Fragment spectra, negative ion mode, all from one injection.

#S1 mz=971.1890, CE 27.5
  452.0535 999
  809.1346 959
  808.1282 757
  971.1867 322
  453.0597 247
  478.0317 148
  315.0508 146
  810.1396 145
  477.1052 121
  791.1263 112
Precursor loses C6H12O6 to 791.1263.

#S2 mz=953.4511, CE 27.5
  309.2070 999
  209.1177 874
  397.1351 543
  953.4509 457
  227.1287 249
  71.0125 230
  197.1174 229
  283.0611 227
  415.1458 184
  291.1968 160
Tentative composition C45H74ClO19-. Confidence 0.59.
Annotated peaks: 209.1177 C12H17O3-; 227.1287 C12H19O4-; 283.0611 C16H11O5-; 291.1968 C18H27O3-; 309.2070 C18H29O4-; 397.1351 C15H25O12-; 415.1458 C15H27O13-; 953.4509 precursor

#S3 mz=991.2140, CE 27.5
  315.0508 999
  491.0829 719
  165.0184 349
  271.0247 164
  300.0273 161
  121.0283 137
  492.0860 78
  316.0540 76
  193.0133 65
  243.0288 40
Tentative composition C47H43O24-. Class: Flavonoids. Confidence 0.57.
Annotated peaks: 300.0273 C15H8O7-•; 315.0508 C16H11O7-; 491.0829 C22H19O13-

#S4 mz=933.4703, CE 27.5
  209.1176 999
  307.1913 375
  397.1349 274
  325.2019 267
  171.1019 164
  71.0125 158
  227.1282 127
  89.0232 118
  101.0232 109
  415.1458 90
Likely formula C45H74O20 ([M-H]-, ion C45H73O20-). Confidence 0.71.
Annotated peaks: 171.1019 C9H15O3-; 209.1176 C12H17O3-; 227.1282 C12H19O4-; 307.1913 C18H27O4-; 325.2019 C18H29O5-; 397.1349 C15H25O12-; 415.1458 C15H27O13-

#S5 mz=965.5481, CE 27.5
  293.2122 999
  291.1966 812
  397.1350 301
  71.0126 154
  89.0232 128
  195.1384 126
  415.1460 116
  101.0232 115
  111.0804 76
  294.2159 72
Tentative composition C51H81O17-. Confidence 0.77.
Annotated peaks: 195.1384 C12H19O2-; 291.1966 C18H27O3-; 293.2122 C18H29O3-; 397.1350 C15H25O12-; 415.1460 C15H27O13-

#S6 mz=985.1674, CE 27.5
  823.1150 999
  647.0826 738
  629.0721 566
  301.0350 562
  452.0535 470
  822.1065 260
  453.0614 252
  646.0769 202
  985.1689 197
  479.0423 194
Precursor loses C6H10O5 to 823.1150.

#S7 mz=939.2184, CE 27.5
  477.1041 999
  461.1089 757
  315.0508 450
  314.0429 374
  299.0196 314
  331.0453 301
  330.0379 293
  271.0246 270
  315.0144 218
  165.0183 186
Tentative composition C38H48ClO25-. Confidence 0.58.
Annotated peaks: 314.0429 C16H10O7-•; 315.0508 C16H11O7-; 330.0379 C16H10O8-•; 331.0453 C16H11O8-; 461.1089 C22H21O11-; 477.1041 C22H21O12-

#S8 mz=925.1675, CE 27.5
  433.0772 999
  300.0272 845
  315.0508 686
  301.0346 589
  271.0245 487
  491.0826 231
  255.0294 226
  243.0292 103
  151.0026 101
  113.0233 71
Tentative composition C42H37O24-. Class: Flavonoids. Confidence 0.80.
Annotated peaks: 243.0292 C13H7O5-; 300.0272 C15H8O7-•; 315.0508 C16H11O7-; 433.0772 C20H17O11-; 491.0826 C22H19O13-

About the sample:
Source given for the study: Carya illinoinensis
Mass spectrometer: Q Exactive
Title: Reference metabolome of Carya illinoinensis, several tissues, redundant spectra removed
